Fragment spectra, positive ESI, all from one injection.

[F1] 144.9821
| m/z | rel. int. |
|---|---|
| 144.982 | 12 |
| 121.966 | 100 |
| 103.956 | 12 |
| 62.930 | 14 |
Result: Reads as inorganic or metal-containing ion. Confidence 0.80. RT = 15.5 min

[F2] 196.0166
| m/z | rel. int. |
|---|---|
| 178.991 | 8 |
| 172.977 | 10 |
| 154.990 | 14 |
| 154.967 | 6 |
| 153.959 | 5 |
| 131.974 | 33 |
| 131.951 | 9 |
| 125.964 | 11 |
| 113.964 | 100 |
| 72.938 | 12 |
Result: Reads as inorganic or metal-containing ion. Confidence 0.80. RT = 15.5 min

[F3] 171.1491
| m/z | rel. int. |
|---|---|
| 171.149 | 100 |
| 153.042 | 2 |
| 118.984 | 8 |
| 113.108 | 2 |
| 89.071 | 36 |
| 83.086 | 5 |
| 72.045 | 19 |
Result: C9H19N2O+; most likely C9H18N2O as [M+H]+. No structure assigned. Confidence 0.88. RT = 15.5 min.
Peak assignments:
- 171.149 = C9H19N2O+ precursor
- 113.108 = C6H13N2+
- 89.071 = C3H9N2O+
- 83.086 = C6H11+
- 72.045 = C3H6NO+
Possible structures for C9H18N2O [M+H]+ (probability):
- 3-Cyclohexyl-1,1-dimethylurea, CN(C)C(=O)NC1CCCCC1 (0.14)
- other (0.86)

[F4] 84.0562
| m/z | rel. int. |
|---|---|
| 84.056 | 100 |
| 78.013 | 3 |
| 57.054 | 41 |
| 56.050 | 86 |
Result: C3H6N3+; most likely C3H5N3 as [M+H]+. No structure assigned. RT = 15.6 min

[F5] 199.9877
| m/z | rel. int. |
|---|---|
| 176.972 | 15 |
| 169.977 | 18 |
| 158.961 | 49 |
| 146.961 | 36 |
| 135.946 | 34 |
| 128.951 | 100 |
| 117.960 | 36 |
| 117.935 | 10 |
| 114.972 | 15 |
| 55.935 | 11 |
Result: Reads as inorganic or metal-containing ion. Confidence 0.80. RT = 15.6 min

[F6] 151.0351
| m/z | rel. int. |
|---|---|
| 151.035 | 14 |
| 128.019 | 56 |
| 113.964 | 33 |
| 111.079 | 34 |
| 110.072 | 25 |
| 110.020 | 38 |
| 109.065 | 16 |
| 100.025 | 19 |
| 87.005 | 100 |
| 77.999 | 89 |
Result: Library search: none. No formula scored well. RT = 15.6 min

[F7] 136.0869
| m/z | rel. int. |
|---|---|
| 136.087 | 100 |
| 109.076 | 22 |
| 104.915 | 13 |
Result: Ion formula C7H10N3+; adduct and structure open. A better scan would help confirm this. Confidence 0.97. RT = 15.6 min.
Peak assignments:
- 136.087 = C7H10N3+ precursor
- 109.076 = C6H9N2+

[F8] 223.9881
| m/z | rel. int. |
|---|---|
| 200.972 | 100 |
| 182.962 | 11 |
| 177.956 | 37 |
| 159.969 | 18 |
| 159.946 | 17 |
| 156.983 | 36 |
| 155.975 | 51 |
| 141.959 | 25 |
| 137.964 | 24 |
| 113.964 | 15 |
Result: Reads as inorganic or metal-containing ion. Confidence 0.80. RT = 15.6 min

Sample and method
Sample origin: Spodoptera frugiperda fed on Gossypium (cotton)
Instrument: Q Exactive
Preparation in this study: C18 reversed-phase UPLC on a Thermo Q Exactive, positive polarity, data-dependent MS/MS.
Material: larval faeces
Method: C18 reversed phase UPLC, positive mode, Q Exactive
Data set: Massive Cotton pos gutcontent faeces
